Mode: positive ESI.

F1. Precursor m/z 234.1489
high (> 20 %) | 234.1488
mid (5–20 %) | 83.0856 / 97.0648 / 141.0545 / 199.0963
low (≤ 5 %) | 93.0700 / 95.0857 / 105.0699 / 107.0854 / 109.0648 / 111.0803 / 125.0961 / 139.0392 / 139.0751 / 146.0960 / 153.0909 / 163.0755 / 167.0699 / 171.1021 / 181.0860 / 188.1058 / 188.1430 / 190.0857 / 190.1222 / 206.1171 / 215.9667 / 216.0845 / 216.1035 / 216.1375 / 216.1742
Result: Tentative composition C14H20NO2+. Retention 215 s.

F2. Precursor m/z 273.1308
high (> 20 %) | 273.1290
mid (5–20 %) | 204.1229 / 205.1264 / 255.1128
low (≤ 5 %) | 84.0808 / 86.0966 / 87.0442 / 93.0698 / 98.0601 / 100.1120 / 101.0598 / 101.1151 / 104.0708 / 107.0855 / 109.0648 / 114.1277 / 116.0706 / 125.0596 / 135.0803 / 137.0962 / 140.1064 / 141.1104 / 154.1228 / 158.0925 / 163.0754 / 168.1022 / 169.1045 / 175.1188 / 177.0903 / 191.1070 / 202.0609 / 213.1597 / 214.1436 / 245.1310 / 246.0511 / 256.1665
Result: Low-mass fragments fit 168.1022 C9H14NO2+, 158.0925 C6H12N3O2+, 154.1228 C9H16NO+, 137.0962 C9H13O+, 135.0803 C9H11O+, 116.0706 C5H10NO2+, 114.1277 C7H16N+, 109.0648 C7H9O+, 107.0855 C8H11+, 104.0708 C4H10NO2+, 101.0598 C5H9O2+, 100.1120 C6H14N+, 98.0601 C5H8NO+, 93.0698 C7H9+, 87.0442 C4H7O2+, 86.0966 C5H12N+, 84.0808 C5H10N+. Retention 214 s.

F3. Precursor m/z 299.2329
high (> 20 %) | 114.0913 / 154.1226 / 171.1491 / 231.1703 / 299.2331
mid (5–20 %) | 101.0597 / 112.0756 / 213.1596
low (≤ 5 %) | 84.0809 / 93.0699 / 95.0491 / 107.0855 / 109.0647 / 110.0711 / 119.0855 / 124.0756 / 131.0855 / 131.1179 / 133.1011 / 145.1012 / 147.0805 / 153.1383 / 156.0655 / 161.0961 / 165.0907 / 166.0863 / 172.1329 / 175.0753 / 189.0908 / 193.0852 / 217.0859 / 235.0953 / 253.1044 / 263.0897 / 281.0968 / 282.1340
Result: C16H31N2O3+; most likely C16H30N2O3 as [M+H]+. No structure assigned. Estimated probability 0.72. Retention 213 s.
Peak assignments: 299.2331 C16H31N2O3+ (precursor) | 231.1703 C11H23N2O3+ loss of C5H8 | 213.1596 C11H21N2O2+ loss of C5H10O | 171.1491 C9H19N2O+ | 154.1226 C9H16NO+ | 131.1179 C6H15N2O+ | 114.0913 C6H12NO+ | 112.0756 C6H10NO+ | 101.0597 C5H9O2+

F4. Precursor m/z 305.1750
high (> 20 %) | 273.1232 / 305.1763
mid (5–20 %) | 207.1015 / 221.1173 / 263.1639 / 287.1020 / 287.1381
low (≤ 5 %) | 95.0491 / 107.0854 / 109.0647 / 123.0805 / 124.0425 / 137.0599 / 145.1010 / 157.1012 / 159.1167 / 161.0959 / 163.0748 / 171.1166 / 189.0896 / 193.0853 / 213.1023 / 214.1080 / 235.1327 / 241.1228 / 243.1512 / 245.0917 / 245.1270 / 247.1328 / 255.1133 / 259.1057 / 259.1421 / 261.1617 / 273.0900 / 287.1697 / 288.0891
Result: Tentative composition C18H25O4+. The call may need more than this one scan. Retention 223 s.

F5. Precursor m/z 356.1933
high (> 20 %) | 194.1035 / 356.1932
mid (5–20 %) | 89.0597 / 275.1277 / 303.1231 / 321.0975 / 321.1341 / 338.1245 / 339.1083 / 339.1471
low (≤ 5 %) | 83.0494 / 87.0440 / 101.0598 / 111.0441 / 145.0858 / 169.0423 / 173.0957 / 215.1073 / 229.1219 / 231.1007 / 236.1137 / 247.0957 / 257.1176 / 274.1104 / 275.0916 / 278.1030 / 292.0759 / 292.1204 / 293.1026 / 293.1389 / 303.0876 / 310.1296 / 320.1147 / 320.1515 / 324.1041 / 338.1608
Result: Low-mass fragments fit 145.0858 C7H13O3+, 101.0598 C5H9O2+, 89.0597 C4H9O2+. Possible markers: 89.0597 (polyethylene glycol unit). Retention 210 s.

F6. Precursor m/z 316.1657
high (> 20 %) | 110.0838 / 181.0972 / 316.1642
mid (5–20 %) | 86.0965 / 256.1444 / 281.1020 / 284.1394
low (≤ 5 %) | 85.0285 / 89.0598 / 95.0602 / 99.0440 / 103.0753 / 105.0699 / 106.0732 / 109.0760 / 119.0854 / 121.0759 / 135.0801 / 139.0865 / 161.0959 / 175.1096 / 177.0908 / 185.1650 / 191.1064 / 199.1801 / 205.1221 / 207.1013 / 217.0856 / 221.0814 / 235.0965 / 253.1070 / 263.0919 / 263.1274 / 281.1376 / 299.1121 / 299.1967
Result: Precursor loses CH4O to 284.1394, C2H4O2 to 256.1444. Tentative formulas, best first: C17H22N3O3+ 0.53. Top candidate: [M+H]+ of C17H21N3O3. Under C17H22N3O3+: peaks explained: 284.1394 C16H18N3O2+, 256.1444 C15H18N3O+, 217.0856 C13H13O3+, 207.1013 C12H15O3+, 205.1221 C13H17O2+, 191.1064 C12H15O2+, 181.0972 C9H13N2O2+, 177.0908 C11H13O2+, 161.0959 C11H13O+, 139.0865 C7H11N2O+, 135.0801 C9H11O+, 121.0759 C7H9N2+, 119.0854 C9H11+, 109.0760 C6H9N2+, 105.0699 C8H9+, 103.0753 C5H11O2+, 99.0440 C5H7O2+, 95.0602 C5H7N2+, 86.0965 C5H12N+, 85.0285 C4H5O2+. Retention 219 s.

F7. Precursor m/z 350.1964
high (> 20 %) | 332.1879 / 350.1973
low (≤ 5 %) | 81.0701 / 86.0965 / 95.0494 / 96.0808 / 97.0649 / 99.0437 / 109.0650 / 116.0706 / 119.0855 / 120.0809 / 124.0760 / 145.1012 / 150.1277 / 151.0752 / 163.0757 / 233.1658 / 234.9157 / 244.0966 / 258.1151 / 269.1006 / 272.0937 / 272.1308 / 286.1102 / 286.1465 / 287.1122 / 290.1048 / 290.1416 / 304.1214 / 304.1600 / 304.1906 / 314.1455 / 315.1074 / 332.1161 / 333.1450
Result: Tentative composition C19H28NO5+. This scan alone may not settle the call. Retention 225 s.

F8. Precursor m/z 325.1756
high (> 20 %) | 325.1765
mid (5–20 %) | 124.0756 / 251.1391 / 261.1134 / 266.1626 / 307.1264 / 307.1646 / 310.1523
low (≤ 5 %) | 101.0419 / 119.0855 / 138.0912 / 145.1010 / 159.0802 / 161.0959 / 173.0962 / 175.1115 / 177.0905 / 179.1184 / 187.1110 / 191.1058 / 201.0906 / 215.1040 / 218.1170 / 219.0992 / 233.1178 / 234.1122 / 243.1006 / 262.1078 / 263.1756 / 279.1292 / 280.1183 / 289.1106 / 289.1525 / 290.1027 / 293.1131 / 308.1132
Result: Tentative composition C16H25N2O5+. Estimated probability 0.69. Retention 216 s.
Peak assignments: 325.1765 C16H25N2O5+ (precursor) | 310.1523 C15H22N2O5+• | 307.1646 C16H23N2O4+ loss of H2O | 280.1183 C14H18NO5+ loss of C2H7N | 266.1626 C14H22N2O3+• | 263.1756 C15H23N2O2+ loss of CH2O3 | 262.1078 C14H16NO4+ loss of C2H9NO | 251.1391 C13H19N2O3+ loss of C3H6O2 | 234.1122 C13H16NO3+ loss of C3H9NO2 | 233.1178 C14H17O3+ loss of C2H8N2O2 | 218.1170 C13H16NO2+ | 201.0906 C13H13O2+ | 191.1058 C12H15O2+ | 187.1110 C13H15O+ | 179.1184 C10H15N2O+ | 177.0905 C11H13O2+ | 175.1115 C12H15O+ | 173.0962 C12H13O+ | 161.0959 C11H13O+ | 159.0802 C11H11O+ | 145.1010 C11H13+ | 138.0912 C8H12NO+ | 124.0756 C7H10NO+ | 119.0855 C9H11+

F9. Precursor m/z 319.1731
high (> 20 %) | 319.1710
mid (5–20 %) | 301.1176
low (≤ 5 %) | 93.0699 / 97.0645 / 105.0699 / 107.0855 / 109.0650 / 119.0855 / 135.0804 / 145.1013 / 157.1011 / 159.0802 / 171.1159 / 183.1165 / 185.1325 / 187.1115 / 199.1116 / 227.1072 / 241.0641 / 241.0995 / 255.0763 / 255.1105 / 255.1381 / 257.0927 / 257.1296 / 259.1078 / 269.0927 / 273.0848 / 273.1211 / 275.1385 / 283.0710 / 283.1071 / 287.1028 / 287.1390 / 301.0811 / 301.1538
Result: Composition C13H28NaO7+; not identified further. This ion alone may not settle the call. Retention 221 s.

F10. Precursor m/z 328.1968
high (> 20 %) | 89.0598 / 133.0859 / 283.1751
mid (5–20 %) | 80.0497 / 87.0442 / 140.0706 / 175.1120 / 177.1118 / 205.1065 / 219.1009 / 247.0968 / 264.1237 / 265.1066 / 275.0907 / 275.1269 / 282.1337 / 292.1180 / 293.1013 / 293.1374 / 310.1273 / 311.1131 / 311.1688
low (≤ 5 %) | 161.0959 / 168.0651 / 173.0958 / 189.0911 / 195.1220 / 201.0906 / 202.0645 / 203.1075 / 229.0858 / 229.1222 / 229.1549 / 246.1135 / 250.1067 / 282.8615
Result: Tentatively O=COCCOCCOCCOCCOCCOCCO (C13H26O8, [M+NH4]+). Estimated probability 0.70. Retention 222 s.
Peak assignments: 283.1751 C12H27O7+ loss of CH3NO | 195.1220 C8H19O5+ | 177.1118 C8H17O4+ | 175.1120 C12H15O+ | 173.0958 C12H13O+ | 168.0651 C8H10NO3+ | 161.0959 C11H13O+ | 133.0859 C6H13O3+ | 89.0598 C4H9O2+ | 87.0442 C4H7O2+
Ranked candidates for C13H26O8 [M+NH4]+: 70% O=COCCOCCOCCOCCOCCOCCO | 30% none of these

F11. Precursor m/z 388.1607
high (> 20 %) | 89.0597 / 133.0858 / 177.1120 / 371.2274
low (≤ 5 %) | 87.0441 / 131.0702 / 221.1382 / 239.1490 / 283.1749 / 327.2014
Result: C17H26NO9+; most likely C17H22O9 as [M+NH4]+. No structure assigned. Estimated probability 0.87. Retention 215 s.
Peak assignments: 177.1120 C8H17O4+ | 133.0858 C6H13O3+ | 89.0597 C4H9O2+ | 87.0441 C4H7O2+

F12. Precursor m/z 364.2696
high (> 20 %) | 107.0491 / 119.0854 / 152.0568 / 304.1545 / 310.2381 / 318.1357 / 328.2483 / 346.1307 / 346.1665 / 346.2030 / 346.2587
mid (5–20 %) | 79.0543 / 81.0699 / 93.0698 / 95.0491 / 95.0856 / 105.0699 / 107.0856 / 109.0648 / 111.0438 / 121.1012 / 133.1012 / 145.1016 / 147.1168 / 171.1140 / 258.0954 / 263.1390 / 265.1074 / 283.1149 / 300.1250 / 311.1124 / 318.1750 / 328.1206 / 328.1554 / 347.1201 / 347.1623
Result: Tentative composition C18H38NO6+. Estimated probability 0.53. Retention 223 s.
Peak assignments: 346.2587 C18H36NO5+ loss of H2O | 328.2483 C18H34NO4+ loss of 2 H2O | 310.2381 C18H32NO3+ loss of 3 H2O | 147.1168 C11H15+ | 145.1016 C11H13+ | 133.1012 C10H13+ | 121.1012 C9H13+ | 119.0854 C9H11+ | 111.0438 C6H7O2+ | 109.0648 C7H9O+ | 107.0856 C8H11+ | 107.0491 C7H7O+ | 105.0699 C8H9+ | 95.0856 C7H11+ | 95.0491 C6H7O+ | 93.0698 C7H9+ | 81.0699 C6H9+ | 79.0543 C6H7+

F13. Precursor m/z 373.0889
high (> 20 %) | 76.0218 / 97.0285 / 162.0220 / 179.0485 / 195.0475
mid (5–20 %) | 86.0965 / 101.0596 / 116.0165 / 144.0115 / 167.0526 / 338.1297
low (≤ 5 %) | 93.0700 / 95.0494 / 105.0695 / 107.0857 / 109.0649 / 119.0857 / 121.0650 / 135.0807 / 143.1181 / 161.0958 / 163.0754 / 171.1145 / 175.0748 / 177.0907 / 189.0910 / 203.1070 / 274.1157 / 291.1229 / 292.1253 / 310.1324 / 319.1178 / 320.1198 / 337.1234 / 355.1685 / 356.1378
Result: Tentative formulas, best first: C15H21N2O5S2+ 0.63. Top candidate: [M+H]+ of C15H20N2O5S2. Under C15H21N2O5S2+: fragment formulas: 195.0475 C10H11O2S+, 167.0526 C9H11OS+, 162.0220 C5H8NO3S+, 144.0115 C5H6NO2S+, 116.0165 C4H6NOS+, 101.0596 C5H9O2+, 97.0285 C5H5O2+, 86.0965 C5H12N+, 76.0218 C2H6NS+. Retention 227 s.

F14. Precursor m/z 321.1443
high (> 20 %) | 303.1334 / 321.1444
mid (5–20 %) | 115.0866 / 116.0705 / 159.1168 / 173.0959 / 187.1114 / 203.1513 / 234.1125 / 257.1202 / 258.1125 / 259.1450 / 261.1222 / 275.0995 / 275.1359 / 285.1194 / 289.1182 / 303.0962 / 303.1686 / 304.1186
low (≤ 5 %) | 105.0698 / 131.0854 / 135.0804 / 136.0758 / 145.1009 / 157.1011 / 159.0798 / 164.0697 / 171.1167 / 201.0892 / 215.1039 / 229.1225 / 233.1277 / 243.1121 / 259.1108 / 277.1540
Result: Tentative composition C16H21N2O5+. Estimated probability 0.89. Retention 216 s.
Peak assignments: 321.1444 C16H21N2O5+ (precursor) | 304.1186 C16H18NO5+ loss of NH3 | 303.1334 C16H19N2O4+ loss of H2O | 289.1182 C15H17N2O4+ loss of CH4O | 277.1540 C15H21N2O3+ loss of CO2 | 259.1450 C15H19N2O2+ loss of CH2O3 | 258.1125 C15H16NO3+ loss of CH5NO2 | 243.1121 C14H15N2O2+ loss of C2H6O3 | 234.1125 C13H16NO3+ loss of C3H5NO2 | 233.1277 C13H17N2O2+ loss of C3H4O3 | 229.1225 C15H17O2+ loss of CH4N2O3 | 187.1114 C13H15O+ | 173.0959 C12H13O+ | 171.1167 C13H15+ | 164.0697 C9H10NO2+ | 159.1168 C12H15+ | 159.0798 C11H11O+ | 157.1011 C12H13+ | 145.1009 C11H13+ | 136.0758 C8H10NO+ | 135.0804 C9H11O+ | 131.0854 C10H11+ | 116.0705 C5H10NO2+ | 115.0866 C5H11N2O+ | 105.0698 C8H9+

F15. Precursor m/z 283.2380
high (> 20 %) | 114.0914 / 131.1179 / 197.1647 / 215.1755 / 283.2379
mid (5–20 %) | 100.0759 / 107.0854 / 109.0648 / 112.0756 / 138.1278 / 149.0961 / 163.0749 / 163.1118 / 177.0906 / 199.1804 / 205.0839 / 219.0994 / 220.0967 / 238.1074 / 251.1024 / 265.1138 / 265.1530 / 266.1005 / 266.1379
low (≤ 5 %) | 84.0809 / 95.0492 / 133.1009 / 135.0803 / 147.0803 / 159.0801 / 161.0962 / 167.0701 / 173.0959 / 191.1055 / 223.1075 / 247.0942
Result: Tentative composition C16H31N2O2+. Estimated probability 0.51. Retention 208 s.
Peak assignments: 283.2379 C16H31N2O2+ (precursor) | 215.1755 C11H23N2O2+ loss of C5H8 | 199.1804 C11H23N2O+ loss of C5H8O | 197.1647 C11H21N2O+ loss of C5H10O | 149.0961 C10H13O+ | 147.0803 C10H11O+ | 138.1278 C9H16N+ | 135.0803 C9H11O+ | 133.1009 C10H13+ | 131.1179 C6H15N2O+ | 114.0914 C6H12NO+ | 112.0756 C6H10NO+ | 109.0648 C7H9O+ | 107.0854 C8H11+ | 100.0759 C5H10NO+ | 95.0492 C6H7O+ | 84.0809 C5H10N+

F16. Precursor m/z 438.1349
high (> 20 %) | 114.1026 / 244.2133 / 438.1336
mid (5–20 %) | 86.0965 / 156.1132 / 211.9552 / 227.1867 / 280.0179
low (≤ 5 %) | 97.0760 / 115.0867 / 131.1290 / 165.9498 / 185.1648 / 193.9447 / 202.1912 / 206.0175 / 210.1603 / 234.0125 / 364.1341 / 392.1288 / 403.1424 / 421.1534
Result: Low-mass fragments fit 156.1132 C7H14N3O+, 114.1026 C5H12N3+, 86.0965 C5H12N+. Possible markers: 86.0965 (leucine or isoleucine immonium). Retention 227 s.

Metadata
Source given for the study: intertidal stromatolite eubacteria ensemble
Instrument: Q Exactive
Study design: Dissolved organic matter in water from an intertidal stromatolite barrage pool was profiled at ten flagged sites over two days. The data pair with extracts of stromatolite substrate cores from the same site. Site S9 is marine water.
Site: S9
Material: pool water (dissolved organic matter)
Extract: methanol (100%)
Setting: marine water
Method: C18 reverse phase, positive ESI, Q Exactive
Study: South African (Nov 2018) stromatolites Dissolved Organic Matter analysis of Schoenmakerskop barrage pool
